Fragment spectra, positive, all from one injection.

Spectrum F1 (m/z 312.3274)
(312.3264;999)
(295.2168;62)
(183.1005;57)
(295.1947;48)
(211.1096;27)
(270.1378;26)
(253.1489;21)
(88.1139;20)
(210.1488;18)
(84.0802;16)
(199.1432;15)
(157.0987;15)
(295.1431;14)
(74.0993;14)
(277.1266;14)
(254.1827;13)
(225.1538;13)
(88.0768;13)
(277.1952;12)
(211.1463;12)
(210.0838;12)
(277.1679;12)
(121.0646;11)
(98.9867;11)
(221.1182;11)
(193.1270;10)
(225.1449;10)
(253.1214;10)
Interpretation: Small ions: 88.0768 C4H10NO+, 84.0802 C5H10N+. It comes off at 4.8 min.

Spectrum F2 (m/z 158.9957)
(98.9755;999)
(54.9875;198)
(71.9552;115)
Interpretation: Likely inorganic or metal-containing ion. Estimated probability 0.80. It comes off at 1.3 min.

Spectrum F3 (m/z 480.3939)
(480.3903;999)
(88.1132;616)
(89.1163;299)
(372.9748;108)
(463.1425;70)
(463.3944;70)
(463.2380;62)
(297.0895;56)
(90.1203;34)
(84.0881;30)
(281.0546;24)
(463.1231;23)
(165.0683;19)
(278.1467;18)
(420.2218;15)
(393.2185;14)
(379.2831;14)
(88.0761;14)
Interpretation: Tentative composition C29H52NO4+. What was isolated is the M+2 isotope of that ion. Estimated probability 0.58. It comes off at 6.9 min.

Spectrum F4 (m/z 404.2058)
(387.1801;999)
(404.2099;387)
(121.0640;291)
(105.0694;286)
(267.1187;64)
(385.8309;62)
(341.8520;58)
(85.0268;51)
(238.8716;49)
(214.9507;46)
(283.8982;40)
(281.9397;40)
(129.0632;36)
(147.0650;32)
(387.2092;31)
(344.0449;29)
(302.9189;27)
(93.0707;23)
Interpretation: Tentative composition C22H30NO6+. Another ion of the same compound would help confirm this. Estimated probability 0.67. It comes off at 1.0 min.
Peaks:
404.2099 precursor
387.1801 C22H27O6+
121.0640 C8H9O+
105.0694 C8H9+

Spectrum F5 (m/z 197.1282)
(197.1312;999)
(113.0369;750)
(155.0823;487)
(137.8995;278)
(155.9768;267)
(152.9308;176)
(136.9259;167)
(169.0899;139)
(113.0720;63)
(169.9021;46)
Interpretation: Precursor loses C3H6 to 155.0823. Small ions: 113.0720 C5H9N2O+. It comes off at 19.8 min.

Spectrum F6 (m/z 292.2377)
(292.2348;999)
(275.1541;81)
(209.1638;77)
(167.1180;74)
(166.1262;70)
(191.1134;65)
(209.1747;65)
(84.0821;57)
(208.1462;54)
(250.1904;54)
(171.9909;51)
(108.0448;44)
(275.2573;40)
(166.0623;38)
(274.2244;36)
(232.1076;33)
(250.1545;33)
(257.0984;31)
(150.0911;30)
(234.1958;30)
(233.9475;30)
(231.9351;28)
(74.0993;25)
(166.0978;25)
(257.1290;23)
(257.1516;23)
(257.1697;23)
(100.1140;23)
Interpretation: Precursor loses C3H6 to 250.1904. Small ions: 84.0821 C5H10N+. It comes off at 2.4 min.

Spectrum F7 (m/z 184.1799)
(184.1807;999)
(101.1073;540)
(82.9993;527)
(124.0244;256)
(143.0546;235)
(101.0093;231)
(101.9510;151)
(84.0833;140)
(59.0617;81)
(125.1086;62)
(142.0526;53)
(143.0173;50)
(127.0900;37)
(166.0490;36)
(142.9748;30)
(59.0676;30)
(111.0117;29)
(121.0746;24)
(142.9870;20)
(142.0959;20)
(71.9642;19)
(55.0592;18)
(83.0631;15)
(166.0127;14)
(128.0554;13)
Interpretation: Tentative composition C10H22N3+. This spectrum alone may not be enough to confirm it. It comes off at 19.8 min.

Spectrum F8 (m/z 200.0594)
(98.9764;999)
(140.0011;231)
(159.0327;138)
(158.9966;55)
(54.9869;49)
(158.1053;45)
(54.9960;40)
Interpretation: Reads as calcium adduct ion (CaC7H14NO3+). Estimated probability 0.58. It comes off at 6.6 min.

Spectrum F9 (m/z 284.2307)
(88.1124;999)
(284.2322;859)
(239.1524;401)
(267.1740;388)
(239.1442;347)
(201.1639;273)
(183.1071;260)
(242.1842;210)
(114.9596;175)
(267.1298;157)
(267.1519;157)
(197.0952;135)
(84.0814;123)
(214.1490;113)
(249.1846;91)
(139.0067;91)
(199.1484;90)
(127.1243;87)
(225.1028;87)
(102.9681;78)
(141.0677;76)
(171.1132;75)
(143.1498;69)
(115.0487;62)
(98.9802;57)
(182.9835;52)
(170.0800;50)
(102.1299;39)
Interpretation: Precursor loses C3H6 to 242.1842. Small ions: 88.1124 C5H14N+, 84.0814 C5H10N+. It comes off at 7.9 min.

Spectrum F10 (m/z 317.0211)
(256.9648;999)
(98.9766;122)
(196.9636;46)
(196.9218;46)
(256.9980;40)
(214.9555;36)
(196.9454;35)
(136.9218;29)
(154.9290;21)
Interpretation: Likely inorganic or metal-containing ion. Estimated probability 0.80. It comes off at 2.3 min.

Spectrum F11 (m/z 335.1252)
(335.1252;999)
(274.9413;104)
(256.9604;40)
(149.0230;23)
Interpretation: Tentative composition C19H20NaO4+. It comes off at 7.7 min.

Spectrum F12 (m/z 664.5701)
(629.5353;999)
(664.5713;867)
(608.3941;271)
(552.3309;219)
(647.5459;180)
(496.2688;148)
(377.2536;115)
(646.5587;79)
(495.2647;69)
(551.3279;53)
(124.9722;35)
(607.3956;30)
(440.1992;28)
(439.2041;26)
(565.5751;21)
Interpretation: Precursor loses NH3 to 647.5459, H2O + NH3 to 629.5353. Formula candidates: C37H78NO8+, score 0.54. Assuming C37H78NO8+: main product ions: 647.5459 C37H75O8+, 646.5587 C37H76NO7+, 629.5353 C37H73O7+. It comes off at 8.3 min.

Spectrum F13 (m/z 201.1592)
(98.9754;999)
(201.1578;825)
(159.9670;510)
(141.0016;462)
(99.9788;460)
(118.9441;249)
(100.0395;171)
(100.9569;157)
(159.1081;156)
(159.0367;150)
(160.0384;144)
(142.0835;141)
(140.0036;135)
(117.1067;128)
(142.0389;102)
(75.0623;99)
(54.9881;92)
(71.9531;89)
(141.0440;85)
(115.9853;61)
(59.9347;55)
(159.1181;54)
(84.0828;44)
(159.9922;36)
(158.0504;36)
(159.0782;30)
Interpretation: Small ions: 100.0395 C4H6NO2+. It comes off at 19.8 min.

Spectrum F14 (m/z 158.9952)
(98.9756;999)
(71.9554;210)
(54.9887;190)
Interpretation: Likely inorganic or metal-containing ion. Estimated probability 0.80. It comes off at 3.0 min.

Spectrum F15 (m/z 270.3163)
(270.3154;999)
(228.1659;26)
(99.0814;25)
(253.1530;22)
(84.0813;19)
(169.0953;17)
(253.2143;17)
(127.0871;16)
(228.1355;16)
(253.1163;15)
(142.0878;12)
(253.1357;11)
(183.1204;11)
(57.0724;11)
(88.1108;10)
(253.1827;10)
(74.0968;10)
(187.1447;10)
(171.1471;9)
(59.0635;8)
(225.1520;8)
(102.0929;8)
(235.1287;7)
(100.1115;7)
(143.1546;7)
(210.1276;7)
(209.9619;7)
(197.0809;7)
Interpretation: Small ions: 100.1115 C6H14N+, 74.0968 C4H12N+. It comes off at 5.0 min.

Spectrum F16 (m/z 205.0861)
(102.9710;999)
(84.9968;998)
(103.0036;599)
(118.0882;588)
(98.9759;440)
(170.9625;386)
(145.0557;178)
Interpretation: Reads as calcium adduct ion (CaC6H17N2O3+). Estimated probability 0.59. It comes off at 19.8 min.

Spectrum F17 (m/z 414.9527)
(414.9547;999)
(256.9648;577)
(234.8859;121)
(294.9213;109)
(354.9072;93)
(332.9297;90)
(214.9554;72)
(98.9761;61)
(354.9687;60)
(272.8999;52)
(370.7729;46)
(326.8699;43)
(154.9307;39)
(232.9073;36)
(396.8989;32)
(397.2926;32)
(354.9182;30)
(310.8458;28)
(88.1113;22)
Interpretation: Likely inorganic or metal-containing ion. Estimated probability 0.80. It comes off at 18.5 min.

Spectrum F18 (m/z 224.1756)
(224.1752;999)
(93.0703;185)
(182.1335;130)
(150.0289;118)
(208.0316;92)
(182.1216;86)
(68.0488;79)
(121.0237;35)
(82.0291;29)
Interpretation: Small ions: 93.0703 C7H9+, 82.0291 C4H4NO+. It comes off at 1.0 min.

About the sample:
Material: lipid standards
Method: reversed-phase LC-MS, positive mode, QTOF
Run type: standard
Title: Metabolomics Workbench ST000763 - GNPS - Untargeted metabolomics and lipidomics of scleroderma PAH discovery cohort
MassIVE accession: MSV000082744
